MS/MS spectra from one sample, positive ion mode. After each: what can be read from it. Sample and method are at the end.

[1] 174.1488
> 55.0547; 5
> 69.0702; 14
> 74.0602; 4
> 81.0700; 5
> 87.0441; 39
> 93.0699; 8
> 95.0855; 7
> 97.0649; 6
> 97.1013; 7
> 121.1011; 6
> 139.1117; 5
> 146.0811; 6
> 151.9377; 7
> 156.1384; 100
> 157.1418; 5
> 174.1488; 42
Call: [M+H]+ of C9H19NO2; best candidate, uncertain: 9-aminononanoic acid, NCCCCCCCCC(=O)O. Estimated probability 0.64. RT = 94 s.
Candidates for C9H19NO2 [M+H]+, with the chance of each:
- 9-aminononanoic acid, NCCCCCCCCC(=O)O 64%
- other 36%
Peaks:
- m/z 55.0547 C4H7+
- m/z 69.0702 C5H9+
- m/z 74.0602 C3H8NO+
- m/z 81.0700 C6H9+ loss of C3H11NO2
- m/z 87.0441 C4H7O2+ loss of C5H13N
- m/z 93.0699 C7H9+ loss of C2H11NO2
- m/z 95.0855 C7H11+ loss of C2H9NO2
- m/z 97.0649 C6H9O+ loss of C3H11NO
- m/z 97.1013 C7H13+ loss of C2H7NO2
- m/z 121.1011 C9H13+ loss of 2 H2O + NH3
- m/z 139.1117 C9H15O+ loss of H2O + NH3
- m/z 156.1384 C9H18NO+ loss of H2O
- m/z 174.1488 C9H20NO2+ precursor

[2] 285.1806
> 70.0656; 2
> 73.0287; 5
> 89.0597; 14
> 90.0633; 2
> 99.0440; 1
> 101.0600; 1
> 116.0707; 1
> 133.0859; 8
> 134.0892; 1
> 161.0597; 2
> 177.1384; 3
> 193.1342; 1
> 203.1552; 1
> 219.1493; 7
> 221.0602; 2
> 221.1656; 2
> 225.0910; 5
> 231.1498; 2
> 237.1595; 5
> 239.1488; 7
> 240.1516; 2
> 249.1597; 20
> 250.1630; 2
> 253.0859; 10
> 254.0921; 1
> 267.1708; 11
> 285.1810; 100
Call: Likely formula C14H24N2O4 ([M+H]+, ion C14H25N2O4+). This scan alone may not settle the call. Estimated probability 0.87. RT = 95 s.
Candidates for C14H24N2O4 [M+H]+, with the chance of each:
- CC(C)(C)CCc1cn2c(n1)C(O)C(O)C(O)C2CO 15%
- CCCCCCc1cnc(C(O)C(O)C(O)CO)cn1 (in silico) 3%
- other 82%
Peaks:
- m/z 70.0656 C4H8N+
- m/z 73.0287 C3H5O2+
- m/z 99.0440 C5H7O2+
- m/z 101.0600 C5H9O2+
- m/z 116.0707 C5H10NO2+
- m/z 177.1384 C11H17N2+
- m/z 193.1342 C11H17N2O+ loss of C3H8O3
- m/z 203.1552 C13H19N2+ loss of CH6O4
- m/z 219.1493 C13H19N2O+ loss of CH6O3
- m/z 221.1656 C13H21N2O+ loss of CH2O2 + H2O
- m/z 231.1498 C14H19N2O+ loss of 3 H2O
- m/z 237.1595 C13H21N2O2+ loss of CH4O2
- m/z 249.1597 C14H21N2O2+ loss of 2 H2O
- m/z 267.1708 C14H23N2O3+ loss of H2O
- m/z 285.1810 C14H25N2O4+ precursor

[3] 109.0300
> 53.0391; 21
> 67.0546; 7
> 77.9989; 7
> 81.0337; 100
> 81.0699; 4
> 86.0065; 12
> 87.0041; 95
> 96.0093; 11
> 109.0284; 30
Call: Likely formula C6H4O2 ([M+H]+, ion C6H5O2+). Estimated probability 0.80. RT = 96 s.
Candidates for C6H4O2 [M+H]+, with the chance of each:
- 1,4-benzoquinone, O=C1C=CC(=O)C=C1 30%
- 1,2-Benzoquinone, O=C1C=CC=CC1=O 7%
- 7-oxabicyclo[2.2.1]hepta-3,5-dien-2-one, O=C1C=C2C=CC1O2 4%
- other 59%
Peaks:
- m/z 53.0391 C4H5+ loss of C2O2
- m/z 81.0337 C5H5O+ loss of CO
- m/z 109.0284 C6H5O2+ precursor

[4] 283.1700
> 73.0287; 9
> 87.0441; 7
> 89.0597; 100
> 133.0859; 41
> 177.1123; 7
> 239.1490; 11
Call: Small ions: 133.0859 C6H13O3+, 89.0597 C4H9O2+, 87.0441 C4H7O2+, 73.0287 C3H5O2+. Often a marker: 133.0859 (polyethylene glycol unit), 89.0597 (polyethylene glycol unit); isomers are possible. No formula scored well. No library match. RT = 96 s

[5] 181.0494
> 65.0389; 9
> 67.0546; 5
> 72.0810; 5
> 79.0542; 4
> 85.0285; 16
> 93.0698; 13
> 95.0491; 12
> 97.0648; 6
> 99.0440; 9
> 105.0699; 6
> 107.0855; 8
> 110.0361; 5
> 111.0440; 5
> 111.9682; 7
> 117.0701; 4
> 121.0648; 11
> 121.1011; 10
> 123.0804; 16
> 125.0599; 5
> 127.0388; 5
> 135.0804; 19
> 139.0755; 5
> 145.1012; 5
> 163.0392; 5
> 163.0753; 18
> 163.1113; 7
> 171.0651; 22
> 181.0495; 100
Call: The ion is C9H9O4+. RT = 97 s

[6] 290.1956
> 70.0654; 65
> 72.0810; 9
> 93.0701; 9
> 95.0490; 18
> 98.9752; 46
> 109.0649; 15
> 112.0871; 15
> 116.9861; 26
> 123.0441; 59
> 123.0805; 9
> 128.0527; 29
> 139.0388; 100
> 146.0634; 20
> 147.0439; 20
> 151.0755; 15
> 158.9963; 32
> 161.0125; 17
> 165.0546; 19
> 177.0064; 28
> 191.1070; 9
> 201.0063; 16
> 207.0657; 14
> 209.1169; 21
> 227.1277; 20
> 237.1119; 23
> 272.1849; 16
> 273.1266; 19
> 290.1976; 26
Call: Likely formula C14H27NO5 ([M+H]+, ion C14H28NO5+). Estimated probability 0.70. RT = 98 s.
Peaks:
- m/z 70.0654 C4H8N+
- m/z 72.0810 C4H10N+
- m/z 93.0701 C7H9+
- m/z 95.0490 C6H7O+
- m/z 109.0649 C7H9O+
- m/z 123.0441 C7H7O2+
- m/z 123.0805 C8H11O+
- m/z 139.0388 C7H7O3+
- m/z 147.0439 C9H7O2+
- m/z 151.0755 C9H11O2+
- m/z 191.1070 C12H15O2+ loss of C2H13NO3
- m/z 209.1169 C12H17O3+ loss of C2H11NO2
- m/z 227.1277 C12H19O4+ loss of C2H9NO
- m/z 272.1849 C14H26NO4+ loss of H2O
- m/z 290.1976 C14H28NO5+ precursor

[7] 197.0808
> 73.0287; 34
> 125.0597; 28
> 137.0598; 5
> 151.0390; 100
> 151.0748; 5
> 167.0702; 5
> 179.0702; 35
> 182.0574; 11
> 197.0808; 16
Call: [M+H]+ of C10H12O4; best candidate, uncertain: beta-Hydroxypropiovanillone, COc1cc(C(=O)CCO)ccc1O. Estimated probability 0.56. RT = 100 s.
Candidates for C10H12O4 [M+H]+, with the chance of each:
- beta-Hydroxypropiovanillone, COc1cc(C(=O)CCO)ccc1O 56%
- 3-hydroxy-1-(3-hydroxy-4-methoxyphenyl)propan-1-one, COc1ccc(C(=O)CCO)cc1O 3%
- other 41%
Peaks:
- m/z 73.0287 C3H5O2+
- m/z 125.0597 C7H9O2+ loss of C3H4O2
- m/z 137.0598 C8H9O2+ loss of C2H4O2
- m/z 151.0390 C8H7O3+ loss of C2H6O
- m/z 151.0748 C9H11O2+ loss of CH2O2
- m/z 167.0702 C9H11O3+ loss of CH2O
- m/z 179.0702 C10H11O3+ loss of H2O
- m/z 182.0574 C9H10O4+•
- m/z 197.0808 C10H13O4+ precursor

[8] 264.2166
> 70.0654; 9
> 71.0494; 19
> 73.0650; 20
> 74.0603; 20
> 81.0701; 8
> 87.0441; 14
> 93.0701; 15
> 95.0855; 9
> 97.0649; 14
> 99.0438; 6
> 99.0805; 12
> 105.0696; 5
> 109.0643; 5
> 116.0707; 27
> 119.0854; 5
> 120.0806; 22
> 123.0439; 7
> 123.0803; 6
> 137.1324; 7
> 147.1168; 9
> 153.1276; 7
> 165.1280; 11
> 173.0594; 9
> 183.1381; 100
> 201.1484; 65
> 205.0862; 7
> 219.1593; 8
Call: Best ion formula, uncertain: C13H30NO4+. Estimated probability 0.81. RT = 104 s.
Peaks:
- m/z 71.0494 C4H7O+
- m/z 73.0650 C4H9O+
- m/z 81.0701 C6H9+
- m/z 87.0441 C4H7O2+
- m/z 93.0701 C7H9+
- m/z 95.0855 C7H11+
- m/z 97.0649 C6H9O+
- m/z 99.0438 C5H7O2+
- m/z 99.0805 C6H11O+
- m/z 105.0696 C8H9+
- m/z 109.0643 C7H9O+
- m/z 119.0854 C9H11+
- m/z 123.0803 C8H11O+
- m/z 137.1324 C10H17+
- m/z 147.1168 C11H15+
- m/z 153.1276 C10H17O+
- m/z 165.1280 C11H17O+ loss of C2H13NO3
- m/z 183.1381 C11H19O2+ loss of C2H11NO2
- m/z 201.1484 C11H21O3+ loss of C2H9NO
- m/z 219.1593 C11H23O4+ loss of C2H7N

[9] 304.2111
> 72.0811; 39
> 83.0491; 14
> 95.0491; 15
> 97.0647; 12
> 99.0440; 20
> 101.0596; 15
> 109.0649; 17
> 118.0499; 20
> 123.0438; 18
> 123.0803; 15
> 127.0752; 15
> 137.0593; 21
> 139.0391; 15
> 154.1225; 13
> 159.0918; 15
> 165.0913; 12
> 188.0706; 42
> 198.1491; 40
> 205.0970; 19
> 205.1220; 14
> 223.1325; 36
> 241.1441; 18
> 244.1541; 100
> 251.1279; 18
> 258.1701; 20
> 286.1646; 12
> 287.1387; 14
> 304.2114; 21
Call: Best ion formula, uncertain: C15H30NO5+. This ion alone may not settle the call. Estimated probability 0.62. RT = 105 s.
Peaks:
- m/z 72.0811 C4H10N+
- m/z 83.0491 C5H7O+
- m/z 95.0491 C6H7O+
- m/z 97.0647 C6H9O+
- m/z 99.0440 C5H7O2+
- m/z 101.0596 C5H9O2+
- m/z 109.0649 C7H9O+
- m/z 118.0499 C4H8NO3+
- m/z 123.0438 C7H7O2+
- m/z 123.0803 C8H11O+
- m/z 127.0752 C7H11O2+
- m/z 137.0593 C8H9O2+
- m/z 139.0391 C7H7O3+
- m/z 154.1225 C9H16NO+
- m/z 165.0913 C10H13O2+
- m/z 198.1491 C11H20NO2+
- m/z 205.1220 C13H17O2+ loss of C2H13NO3
- m/z 223.1325 C13H19O3+ loss of C2H11NO2
- m/z 241.1441 C13H21O4+ loss of C2H9NO
- m/z 244.1541 C12H22NO4+ loss of C3H8O
- m/z 258.1701 C13H24NO4+ loss of C2H6O
- m/z 304.2114 C15H30NO5+ precursor

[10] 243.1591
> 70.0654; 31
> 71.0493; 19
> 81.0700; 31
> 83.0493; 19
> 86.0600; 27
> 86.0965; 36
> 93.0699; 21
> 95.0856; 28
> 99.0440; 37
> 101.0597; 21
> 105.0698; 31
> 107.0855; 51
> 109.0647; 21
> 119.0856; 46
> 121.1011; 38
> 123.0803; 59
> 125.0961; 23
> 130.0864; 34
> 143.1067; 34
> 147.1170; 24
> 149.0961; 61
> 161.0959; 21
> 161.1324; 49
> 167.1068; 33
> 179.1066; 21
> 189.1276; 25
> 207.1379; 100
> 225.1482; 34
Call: Losses from the precursor: H2O to 225.1482, 2 H2O to 207.1379, 3 H2O to 189.1276. Small ions: 143.1067 C8H15O2+, 125.0961 C8H13O+, 121.1011 C9H13+, 109.0647 C7H9O+, 107.0855 C8H11+, 101.0597 C5H9O2+, 99.0440 C5H7O2+, 95.0856 C7H11+, 93.0699 C7H9+, 86.0965 C5H12N+, 83.0493 C5H7O+, 81.0700 C6H9+, 71.0493 C4H7O+, 70.0654 C4H8N+. Often a marker: 86.0965 (leucine or isoleucine immonium), 70.0654 (proline immonium); isomers are possible. No formula scored well. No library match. RT = 106 s

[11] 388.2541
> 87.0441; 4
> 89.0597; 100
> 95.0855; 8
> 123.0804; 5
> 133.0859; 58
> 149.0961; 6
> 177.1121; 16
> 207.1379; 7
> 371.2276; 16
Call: [M+NH4]+ of C16H34O9, probably Octaethylene glycol, OCCOCCOCCOCCOCCOCCOCCOCCO. Likely class: Organooxygen compounds. Estimated probability 0.88. RT = 106 s.
Candidates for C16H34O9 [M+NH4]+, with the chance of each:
- Octaethylene glycol, OCCOCCOCCOCCOCCOCCOCCOCCO 88%
- other 12%
Peaks:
- m/z 87.0441 C4H7O2+
- m/z 89.0597 C4H9O2+ from *CCOCCO
- m/z 95.0855 C7H11+
- m/z 123.0804 C8H11O+
- m/z 133.0859 C6H13O3+ from *CCOCCOCCO
- m/z 149.0961 C10H13O+
- m/z 177.1121 C8H17O4+ from *CCOCCOCCOCCO
- m/z 207.1379 C13H19O2+
- m/z 371.2276 C16H35O9+ loss of NH3

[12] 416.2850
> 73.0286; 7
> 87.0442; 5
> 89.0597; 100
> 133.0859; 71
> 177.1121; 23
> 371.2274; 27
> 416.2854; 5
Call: Likely formula C18H38O9 ([M+NH4]+, ion C18H42NO9+). Likely class: Organooxygen compounds. Estimated probability 0.84. RT = 106 s.
Candidates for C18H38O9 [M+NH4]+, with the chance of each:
- 3,6,9,12,15,18,21,24-octaoxahexacosan-1-ol, CCOCCOCCOCCOCCOCCOCCOCCOCCO 41%
- other 59%
Peaks:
- m/z 73.0286 C3H5O2+
- m/z 87.0442 C4H7O2+
- m/z 89.0597 C4H9O2+
- m/z 133.0859 C6H13O3+
- m/z 177.1121 C8H17O4+
- m/z 371.2274 C16H35O9+ loss of C2H7N
- m/z 416.2854 C18H42NO9+ precursor

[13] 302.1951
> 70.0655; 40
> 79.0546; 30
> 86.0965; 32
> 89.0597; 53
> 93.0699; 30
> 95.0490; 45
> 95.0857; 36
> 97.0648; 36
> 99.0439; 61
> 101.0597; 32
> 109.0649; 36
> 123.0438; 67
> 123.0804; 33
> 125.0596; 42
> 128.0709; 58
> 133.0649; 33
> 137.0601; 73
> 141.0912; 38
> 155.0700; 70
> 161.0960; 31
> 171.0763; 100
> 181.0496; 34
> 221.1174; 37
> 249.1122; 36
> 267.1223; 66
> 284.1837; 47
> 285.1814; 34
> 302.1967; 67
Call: Best ion formula, uncertain: C15H28NO5+. This scan alone may not settle the call. Estimated probability 0.86. RT = 107 s.
Candidates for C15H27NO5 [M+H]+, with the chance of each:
- CC1CCCC(CC(=O)OC(CC(=O)[O-])C[N+](C)(C)C)O1 (in silico) 10%
- other 90%
Peaks:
- m/z 70.0655 C4H8N+
- m/z 79.0546 C6H7+
- m/z 86.0965 C5H12N+
- m/z 89.0597 C4H9O2+
- m/z 93.0699 C7H9+
- m/z 95.0490 C6H7O+
- m/z 95.0857 C7H11+
- m/z 97.0648 C6H9O+
- m/z 99.0439 C5H7O2+
- m/z 101.0597 C5H9O2+
- m/z 109.0649 C7H9O+
- m/z 123.0438 C7H7O2+
- m/z 123.0804 C8H11O+
- m/z 125.0596 C7H9O2+
- m/z 128.0709 C6H10NO2+
- m/z 133.0649 C9H9O+
- m/z 137.0601 C8H9O2+
- m/z 141.0912 C8H13O2+
- m/z 155.0700 C8H11O3+
- m/z 161.0960 C11H13O+
- m/z 221.1174 C13H17O3+ loss of C2H11NO2
- m/z 302.1967 C15H28NO5+ precursor

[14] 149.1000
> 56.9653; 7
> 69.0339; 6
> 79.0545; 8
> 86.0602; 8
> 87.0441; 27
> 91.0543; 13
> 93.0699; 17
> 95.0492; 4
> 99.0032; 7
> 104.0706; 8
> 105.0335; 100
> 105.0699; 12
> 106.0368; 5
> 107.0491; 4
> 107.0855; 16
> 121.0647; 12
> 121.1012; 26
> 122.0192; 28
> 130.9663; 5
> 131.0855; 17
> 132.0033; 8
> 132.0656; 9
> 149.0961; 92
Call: No formula scored well. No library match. RT = 107 s

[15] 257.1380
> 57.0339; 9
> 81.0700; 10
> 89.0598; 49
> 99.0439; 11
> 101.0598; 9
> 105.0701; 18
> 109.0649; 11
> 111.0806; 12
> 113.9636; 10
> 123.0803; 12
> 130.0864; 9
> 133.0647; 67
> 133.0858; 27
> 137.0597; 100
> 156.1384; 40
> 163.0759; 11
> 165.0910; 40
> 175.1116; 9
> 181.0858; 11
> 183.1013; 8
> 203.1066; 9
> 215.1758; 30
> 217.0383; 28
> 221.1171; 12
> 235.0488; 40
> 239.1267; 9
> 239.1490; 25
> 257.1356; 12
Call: Best ion formula, uncertain: C13H21O5+. Estimated probability 0.83. RT = 110 s.
Peaks:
- m/z 57.0339 C3H5O+
- m/z 81.0700 C6H9+
- m/z 89.0598 C4H9O2+
- m/z 99.0439 C5H7O2+
- m/z 101.0598 C5H9O2+
- m/z 105.0701 C8H9+
- m/z 109.0649 C7H9O+
- m/z 111.0806 C7H11O+
- m/z 123.0803 C8H11O+
- m/z 133.0647 C9H9O+
- m/z 133.0858 C6H13O3+
- m/z 137.0597 C8H9O2+
- m/z 163.0759 C10H11O2+ loss of C3H10O3
- m/z 165.0910 C10H13O2+ loss of C3H8O3
- m/z 175.1116 C12H15O+ loss of CH6O4
- m/z 181.0858 C10H13O3+ loss of C3H8O2
- m/z 183.1013 C10H15O3+ loss of C3H6O2
- m/z 203.1066 C13H15O2+ loss of 3 H2O
- m/z 221.1171 C13H17O3+ loss of 2 H2O
- m/z 239.1267 C13H19O4+ loss of H2O
- m/z 257.1356 C13H21O5+ precursor

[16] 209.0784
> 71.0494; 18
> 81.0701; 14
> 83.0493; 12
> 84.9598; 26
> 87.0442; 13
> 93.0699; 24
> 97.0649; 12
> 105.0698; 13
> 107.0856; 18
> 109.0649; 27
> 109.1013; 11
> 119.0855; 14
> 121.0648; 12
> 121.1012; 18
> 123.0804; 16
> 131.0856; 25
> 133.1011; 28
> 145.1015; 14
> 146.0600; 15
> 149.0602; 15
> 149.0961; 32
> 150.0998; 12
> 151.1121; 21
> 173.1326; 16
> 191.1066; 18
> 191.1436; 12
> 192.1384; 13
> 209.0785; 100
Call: Likely formula C9H14O4 ([M+Na]+, ion C9H14NaO4+). This ion alone may not settle the call. Estimated probability 0.74. RT = 111 s.
Peaks:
- m/z 71.0494 C4H7O+
- m/z 81.0701 C6H9+
- m/z 83.0493 C5H7O+
- m/z 87.0442 C4H7O2+
- m/z 93.0699 C7H9+
- m/z 97.0649 C6H9O+
- m/z 105.0698 C8H9+
- m/z 107.0856 C8H11+
- m/z 109.0649 C7H9O+
- m/z 121.0648 C8H9O+ loss of CH5NaO3
- m/z 123.0804 C8H11O+ loss of CH3NaO3
- m/z 149.0602 C9H9O2+ loss of H5NaO2
- m/z 209.0785 C9H14NaO4+ precursor

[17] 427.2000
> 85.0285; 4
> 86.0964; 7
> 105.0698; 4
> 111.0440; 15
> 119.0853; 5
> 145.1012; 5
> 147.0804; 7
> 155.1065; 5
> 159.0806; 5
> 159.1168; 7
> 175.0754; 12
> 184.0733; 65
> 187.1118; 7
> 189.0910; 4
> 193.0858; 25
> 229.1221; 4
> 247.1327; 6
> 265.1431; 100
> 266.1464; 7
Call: Likely calcium adduct ion: CaC18H33N3O6+. Estimated probability 0.51. RT = 112 s

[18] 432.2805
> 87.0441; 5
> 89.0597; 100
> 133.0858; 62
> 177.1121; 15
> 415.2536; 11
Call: [M+NH4]+ of C18H38O10, probably Nonaethylene glycol, OCCOCCOCCOCCOCCOCCOCCOCCOCCO. Likely class: Organooxygen compounds. Estimated probability 0.88. RT = 112 s.
Candidates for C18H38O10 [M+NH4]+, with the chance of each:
- Nonaethylene glycol, OCCOCCOCCOCCOCCOCCOCCOCCOCCO 88%
- other 12%
Peaks:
- m/z 87.0441 C4H7O2+
- m/z 89.0597 C4H9O2+ from *CCOCCO
- m/z 133.0858 C6H13O3+ from *CCOCCOCCO
- m/z 177.1121 C8H17O4+ from *CCOCCOCCOCCO
- m/z 415.2536 C18H39O10+ loss of NH3

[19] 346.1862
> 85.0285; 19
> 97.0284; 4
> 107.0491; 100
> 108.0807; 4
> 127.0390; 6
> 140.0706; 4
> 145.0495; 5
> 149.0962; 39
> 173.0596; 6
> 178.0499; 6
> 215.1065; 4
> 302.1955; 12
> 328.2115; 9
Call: Tentatively Rhododendrin, CC(CCc1ccc(O)cc1)OC1OC(CO)C(O)C(O)C1O or a related isomer (C16H24O7, [M+NH4]+). Likely class: Fatty Acyls. Estimated probability 0.67. RT = 114 s.
Candidates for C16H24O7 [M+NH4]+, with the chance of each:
- Rhododendrin, CC(CCc1ccc(O)cc1)OC1OC(CO)C(O)C(O)C1O 67%
- CC(O)CCc1ccc(OC2OC(CO)C(O)C(O)C2O)cc1 6%
- other 27%
Peaks:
- m/z 85.0285 C4H5O2+
- m/z 97.0284 C5H5O2+
- m/z 107.0491 C7H7O+
- m/z 127.0390 C6H7O3+
- m/z 145.0495 C6H9O4+
- m/z 149.0962 C10H13O+
- m/z 173.0596 C11H9O2+
- m/z 178.0499 C9H8NO3+
- m/z 215.1065 C14H15O2+
- m/z 302.1955 C15H28NO5+ loss of CO2

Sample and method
Source given for the study: environmental samples
Instrument: Q Exactive
Study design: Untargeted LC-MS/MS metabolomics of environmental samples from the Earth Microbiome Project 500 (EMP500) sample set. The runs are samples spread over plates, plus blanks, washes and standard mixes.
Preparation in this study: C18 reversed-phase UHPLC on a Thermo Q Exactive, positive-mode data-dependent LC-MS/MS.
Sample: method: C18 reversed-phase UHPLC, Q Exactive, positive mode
Title: EMP 500 Metabolomics
